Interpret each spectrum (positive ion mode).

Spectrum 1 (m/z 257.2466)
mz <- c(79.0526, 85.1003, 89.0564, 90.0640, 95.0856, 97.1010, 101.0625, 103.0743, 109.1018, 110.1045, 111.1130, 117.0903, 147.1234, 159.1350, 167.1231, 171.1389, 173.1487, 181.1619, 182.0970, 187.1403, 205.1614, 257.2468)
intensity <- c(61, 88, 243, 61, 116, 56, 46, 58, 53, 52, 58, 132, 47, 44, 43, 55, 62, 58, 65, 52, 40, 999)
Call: C16H33O2+; most likely C16H32O2 as [M+H]+. No structure assigned. RT = 327 s

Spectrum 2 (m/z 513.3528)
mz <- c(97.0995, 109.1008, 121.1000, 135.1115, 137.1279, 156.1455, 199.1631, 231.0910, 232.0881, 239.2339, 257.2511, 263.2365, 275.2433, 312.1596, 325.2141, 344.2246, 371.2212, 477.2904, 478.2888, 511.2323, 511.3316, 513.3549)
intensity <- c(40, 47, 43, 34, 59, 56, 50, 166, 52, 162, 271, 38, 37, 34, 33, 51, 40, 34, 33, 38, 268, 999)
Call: Ion formula probably C30H50NaO5+. Another ion of the same compound would help confirm this. RT = 327 s

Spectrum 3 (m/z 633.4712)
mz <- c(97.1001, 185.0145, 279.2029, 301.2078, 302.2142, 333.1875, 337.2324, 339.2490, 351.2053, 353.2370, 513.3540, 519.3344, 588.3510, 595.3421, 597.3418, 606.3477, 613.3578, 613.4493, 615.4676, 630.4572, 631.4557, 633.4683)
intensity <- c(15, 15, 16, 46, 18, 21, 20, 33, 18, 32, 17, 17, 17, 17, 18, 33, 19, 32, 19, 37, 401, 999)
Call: Ion formula probably C36H66NaO7+. A better scan would help confirm this. RT = 327 s

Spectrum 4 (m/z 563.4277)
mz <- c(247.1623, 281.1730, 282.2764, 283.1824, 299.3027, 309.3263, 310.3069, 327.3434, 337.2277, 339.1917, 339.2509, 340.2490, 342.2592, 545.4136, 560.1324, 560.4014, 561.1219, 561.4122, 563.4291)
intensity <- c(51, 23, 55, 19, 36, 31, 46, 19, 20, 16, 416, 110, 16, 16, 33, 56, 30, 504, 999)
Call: Composition C32H60NaO6+; not identified further. Another ion of the same compound would help confirm this. RT = 328 s

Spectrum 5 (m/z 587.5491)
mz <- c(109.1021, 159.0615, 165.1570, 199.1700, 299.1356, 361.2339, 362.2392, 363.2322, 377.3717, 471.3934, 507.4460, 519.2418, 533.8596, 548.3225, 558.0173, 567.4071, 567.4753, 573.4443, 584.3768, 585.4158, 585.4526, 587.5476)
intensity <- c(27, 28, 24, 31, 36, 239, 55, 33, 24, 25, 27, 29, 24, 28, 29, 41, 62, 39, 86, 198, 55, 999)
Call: Composition C36H72N2NaO2+; not identified further. Another ion of the same compound would help confirm this. RT = 328 s

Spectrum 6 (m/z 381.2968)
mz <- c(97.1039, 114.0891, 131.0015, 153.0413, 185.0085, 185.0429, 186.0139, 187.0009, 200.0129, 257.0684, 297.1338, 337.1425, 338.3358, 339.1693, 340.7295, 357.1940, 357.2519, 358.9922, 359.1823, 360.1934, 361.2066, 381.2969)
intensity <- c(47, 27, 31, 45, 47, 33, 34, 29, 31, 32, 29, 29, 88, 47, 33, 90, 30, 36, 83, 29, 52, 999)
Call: Composition C21H42NaO4+; not identified further. Another ion of the same compound would help confirm this. RT = 331 s

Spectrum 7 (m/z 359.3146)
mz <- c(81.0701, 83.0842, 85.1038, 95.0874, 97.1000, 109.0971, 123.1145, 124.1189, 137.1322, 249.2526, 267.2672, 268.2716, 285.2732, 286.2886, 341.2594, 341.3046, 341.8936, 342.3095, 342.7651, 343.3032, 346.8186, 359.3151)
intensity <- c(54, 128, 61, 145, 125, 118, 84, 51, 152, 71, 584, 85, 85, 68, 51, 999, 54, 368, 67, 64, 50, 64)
assignment <- c("C6H9+", "C6H11+", NA, "C7H11+", "C7H13+", NA, NA, NA, "C10H17+", NA, "C18H35O+", NA, NA, NA, NA, "C21H41O3+", NA, NA, NA, NA, NA, "precursor")
Call: A weak lead: MG 18:0, C21H42O4, [M+H]+. RT = 334 s

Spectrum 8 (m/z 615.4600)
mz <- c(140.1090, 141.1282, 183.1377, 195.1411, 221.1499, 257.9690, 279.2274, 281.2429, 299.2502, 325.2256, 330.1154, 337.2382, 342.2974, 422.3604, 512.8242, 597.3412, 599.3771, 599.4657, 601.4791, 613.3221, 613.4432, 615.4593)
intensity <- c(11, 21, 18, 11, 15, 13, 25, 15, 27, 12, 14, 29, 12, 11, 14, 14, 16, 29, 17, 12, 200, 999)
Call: Ion formula probably C38H63O6+. A better scan would help confirm this. RT = 334 s

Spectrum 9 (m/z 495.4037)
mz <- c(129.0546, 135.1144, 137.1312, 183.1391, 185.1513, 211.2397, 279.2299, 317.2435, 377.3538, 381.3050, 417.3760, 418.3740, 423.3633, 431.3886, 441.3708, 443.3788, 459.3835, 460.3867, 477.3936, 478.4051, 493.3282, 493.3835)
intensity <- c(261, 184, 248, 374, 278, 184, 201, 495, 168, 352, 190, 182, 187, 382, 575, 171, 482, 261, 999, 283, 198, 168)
assignment <- c("C6H9O3+", NA, "C10H17+", "C11H19O2+", NA, "C15H31+", "C18H31O2+", NA, NA, NA, "C28H49O2+", NA, "C30H47O+", "C29H51O2+", "C30H49O2+", NA, "C30H51O3+", NA, "C30H53O4+", NA, NA, NA)
Call: Ion formula probably C30H55O5+. RT = 335 s

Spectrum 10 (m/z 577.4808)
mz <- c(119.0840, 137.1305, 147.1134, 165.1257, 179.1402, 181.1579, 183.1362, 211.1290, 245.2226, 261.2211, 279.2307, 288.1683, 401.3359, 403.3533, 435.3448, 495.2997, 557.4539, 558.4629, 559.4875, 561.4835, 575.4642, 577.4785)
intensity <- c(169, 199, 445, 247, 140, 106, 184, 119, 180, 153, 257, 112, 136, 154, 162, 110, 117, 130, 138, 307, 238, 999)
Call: Ion formula probably C36H65O5+. A better scan would help confirm this. RT = 335 s

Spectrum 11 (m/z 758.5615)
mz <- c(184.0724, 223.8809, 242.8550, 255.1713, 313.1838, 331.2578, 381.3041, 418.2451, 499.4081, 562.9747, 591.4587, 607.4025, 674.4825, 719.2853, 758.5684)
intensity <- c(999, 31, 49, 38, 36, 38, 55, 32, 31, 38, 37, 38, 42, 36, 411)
assignment <- c("C5H15NO4P+", NA, NA, NA, NA, NA, NA, NA, NA, NA, NA, NA, "C36H69NO8P+", NA, "precursor")
Call: A weak lead: PC 34:2, C42H80NO8P, [M+H]+. A better scan would help confirm this. RT = 336 s

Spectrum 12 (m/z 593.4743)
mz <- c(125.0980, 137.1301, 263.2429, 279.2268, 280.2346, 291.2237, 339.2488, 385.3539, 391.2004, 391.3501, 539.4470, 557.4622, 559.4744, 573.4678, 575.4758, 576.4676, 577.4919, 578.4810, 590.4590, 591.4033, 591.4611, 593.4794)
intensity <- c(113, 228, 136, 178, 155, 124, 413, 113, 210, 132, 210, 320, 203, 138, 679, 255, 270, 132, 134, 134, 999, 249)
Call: Ion formula probably C36H65O6+. A better scan would help confirm this. Some main peaks are unassigned, so the spectrum may be mixed. RT = 337 s

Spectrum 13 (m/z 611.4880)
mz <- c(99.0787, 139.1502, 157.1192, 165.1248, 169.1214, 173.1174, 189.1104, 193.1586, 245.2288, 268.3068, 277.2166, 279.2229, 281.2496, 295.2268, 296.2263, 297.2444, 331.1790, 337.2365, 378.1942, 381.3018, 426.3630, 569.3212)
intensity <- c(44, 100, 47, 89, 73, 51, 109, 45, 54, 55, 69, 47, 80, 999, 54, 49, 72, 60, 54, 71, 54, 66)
assignment <- c("C6H11O+", NA, NA, NA, "C10H17O2+", "C9H17O3+", "C9H17O4+", "C13H21O+", "C18H29+", NA, "C18H29O2+", NA, "C18H33O2+", "C18H31O3+", NA, "C18H33O3+", "C16H27O7+", "C20H33O4+", NA, "C23H41O4+", NA, NA)
Call: Ion formula probably C36H67O7+. RT = 339 s

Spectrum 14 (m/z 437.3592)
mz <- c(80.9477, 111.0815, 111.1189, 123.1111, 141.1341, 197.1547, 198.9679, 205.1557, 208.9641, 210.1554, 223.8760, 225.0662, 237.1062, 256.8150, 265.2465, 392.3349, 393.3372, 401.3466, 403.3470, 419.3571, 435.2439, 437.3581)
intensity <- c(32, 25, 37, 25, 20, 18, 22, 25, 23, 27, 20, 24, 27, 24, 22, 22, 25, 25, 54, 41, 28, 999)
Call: Ion formula probably C27H49O4+. A better scan would help confirm this. RT = 340 s

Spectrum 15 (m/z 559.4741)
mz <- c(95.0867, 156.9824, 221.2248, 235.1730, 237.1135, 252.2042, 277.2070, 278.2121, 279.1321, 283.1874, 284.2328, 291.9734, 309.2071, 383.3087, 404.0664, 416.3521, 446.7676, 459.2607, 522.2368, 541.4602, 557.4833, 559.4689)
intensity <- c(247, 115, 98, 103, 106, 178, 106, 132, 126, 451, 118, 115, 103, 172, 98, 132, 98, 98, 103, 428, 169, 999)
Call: Ion formula probably C36H63O4+. A better scan would help confirm this. RT = 342 s

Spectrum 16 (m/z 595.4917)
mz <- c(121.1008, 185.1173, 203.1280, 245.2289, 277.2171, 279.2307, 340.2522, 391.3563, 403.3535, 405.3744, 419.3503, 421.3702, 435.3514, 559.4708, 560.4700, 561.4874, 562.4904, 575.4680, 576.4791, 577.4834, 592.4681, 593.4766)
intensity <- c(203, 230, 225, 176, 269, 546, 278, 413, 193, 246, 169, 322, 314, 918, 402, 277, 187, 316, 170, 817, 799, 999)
assignment <- c("C9H13+", "C10H17O3+", "C10H19O4+", "C18H29+", "C18H29O2+", "C18H31O2+", NA, "C26H47O2+", "C27H47O2+", "C27H49O2+", "C27H47O3+", "C27H49O3+", "C27H47O4+", "C36H63O4+", NA, NA, NA, NA, NA, "C36H65O5+", NA, NA)
Call: Ion formula probably C36H67O6+. RT = 344 s

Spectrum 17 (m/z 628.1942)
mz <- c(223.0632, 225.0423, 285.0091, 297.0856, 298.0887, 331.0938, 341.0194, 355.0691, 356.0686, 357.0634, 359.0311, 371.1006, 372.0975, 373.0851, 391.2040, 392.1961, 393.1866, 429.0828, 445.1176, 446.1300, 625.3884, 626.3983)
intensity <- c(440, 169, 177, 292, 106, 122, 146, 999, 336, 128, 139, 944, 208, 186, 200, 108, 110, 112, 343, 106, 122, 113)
assignment <- c(NA, NA, "C7H9O12+", NA, NA, "C21H15O4+", NA, NA, "C7H18NO15+", NA, NA, NA, NA, NA, NA, NA, "C21H29O7+", "C14H21O15+", NA, "C18H24NO12+", NA, NA)
Call: Ion formula probably C27H34NO16+. A better scan would help confirm this. RT = 344 s

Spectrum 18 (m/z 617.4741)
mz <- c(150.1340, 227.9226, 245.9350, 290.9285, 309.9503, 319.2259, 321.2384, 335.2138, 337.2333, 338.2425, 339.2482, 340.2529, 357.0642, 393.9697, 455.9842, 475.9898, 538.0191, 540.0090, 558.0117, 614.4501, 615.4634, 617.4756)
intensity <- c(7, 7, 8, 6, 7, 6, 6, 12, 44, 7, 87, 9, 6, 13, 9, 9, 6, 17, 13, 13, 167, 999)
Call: C36H66NaO6+; most likely C36H66O6 as [M+Na]+. No structure assigned. RT = 345 s

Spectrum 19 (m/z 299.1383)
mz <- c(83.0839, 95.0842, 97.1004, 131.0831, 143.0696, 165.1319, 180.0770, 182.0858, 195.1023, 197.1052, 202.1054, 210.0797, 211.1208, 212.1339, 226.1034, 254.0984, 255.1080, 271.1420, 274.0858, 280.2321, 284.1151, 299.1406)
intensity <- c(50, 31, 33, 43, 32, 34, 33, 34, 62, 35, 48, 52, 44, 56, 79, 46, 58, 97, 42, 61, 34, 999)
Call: Ion formula probably C17H19N2O3+. A better scan would help confirm this. RT = 348 s

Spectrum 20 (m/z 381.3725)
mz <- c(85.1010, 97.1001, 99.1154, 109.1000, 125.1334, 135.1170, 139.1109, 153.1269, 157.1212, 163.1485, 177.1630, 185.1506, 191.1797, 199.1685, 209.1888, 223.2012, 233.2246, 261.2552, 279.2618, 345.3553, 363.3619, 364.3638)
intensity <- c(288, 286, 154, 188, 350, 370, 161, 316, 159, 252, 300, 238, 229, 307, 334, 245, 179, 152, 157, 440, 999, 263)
assignment <- c("C6H13+", "C7H13+", "C7H15+", "C8H13+", "C9H17+", "C10H15+", "C9H15O+", "C10H17O+", "C9H17O2+", "C12H19+", "C13H21+", NA, "C14H23+", "C12H23O2+", "C14H25O+", NA, NA, NA, NA, "C25H45+", "C25H47O+", NA)
Call: Ion formula probably C25H49O2+. RT = 351 s.
Chance of each structure for C25H48O2 [M+H]+: 5-henicosyldihydrofuran-2(3H)-one, CCCCCCCCCCCCCCCCCCCCCC1CCC(=O)O1 0.22; other 0.78

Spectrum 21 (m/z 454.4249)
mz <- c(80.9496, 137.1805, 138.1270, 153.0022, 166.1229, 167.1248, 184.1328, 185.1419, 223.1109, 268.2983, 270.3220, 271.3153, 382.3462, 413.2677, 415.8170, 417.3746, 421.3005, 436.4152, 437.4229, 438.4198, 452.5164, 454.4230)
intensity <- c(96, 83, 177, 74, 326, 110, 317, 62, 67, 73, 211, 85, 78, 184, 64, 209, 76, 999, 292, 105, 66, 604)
assignment <- c(NA, NA, "C9H16N+", NA, "C10H16NO+", NA, "C10H18NO2+", NA, NA, "C18H38N+", NA, NA, NA, NA, NA, NA, NA, "C28H54NO2+", NA, NA, NA, "precursor")
Call: Ion formula probably C28H56NO3+. RT = 354 s

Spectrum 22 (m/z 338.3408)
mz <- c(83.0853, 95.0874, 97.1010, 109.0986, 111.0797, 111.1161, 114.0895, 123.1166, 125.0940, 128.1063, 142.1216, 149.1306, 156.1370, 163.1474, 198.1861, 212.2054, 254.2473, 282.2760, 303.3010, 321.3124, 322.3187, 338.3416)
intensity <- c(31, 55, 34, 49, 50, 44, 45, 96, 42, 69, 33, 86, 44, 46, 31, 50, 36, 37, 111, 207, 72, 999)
assignment <- c("C6H11+", "C7H11+", "C7H13+", NA, "C7H11O+", "C8H15+", "C6H12NO+", "C9H15+", NA, "C7H14NO+", "C8H16NO+", "C11H17+", "C9H18NO+", "C12H19+", "C12H24NO+", NA, "C16H32NO+", "C18H36NO+", NA, "C22H41O+", NA, "precursor")
Call: Probably FA 22:1 amide, C22H43NO, as [M+H]+. RT = 355 s

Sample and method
Organism: Homo sapiens
MS platform: maXis
Preparation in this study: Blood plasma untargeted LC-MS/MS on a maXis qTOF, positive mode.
Study design: Human blood plasma was collected over time after a dose of probe drugs (omeprazole, dextromethorphan, caffeine, midazolam) before and after antibiotic treatment to test how the gut microbiome affects drug metabolism. The data also serve to test ion identity networking.
Sample: clinical group: before antibiotics; material: blood plasma; time: 360 min after dosing; method: LC-MS/MS positive mode maXis; treatment: probe drugs (omeprazole, dextromethorphan, caffeine, midazolam)
Data set: INN - Drug Metabolism Blood
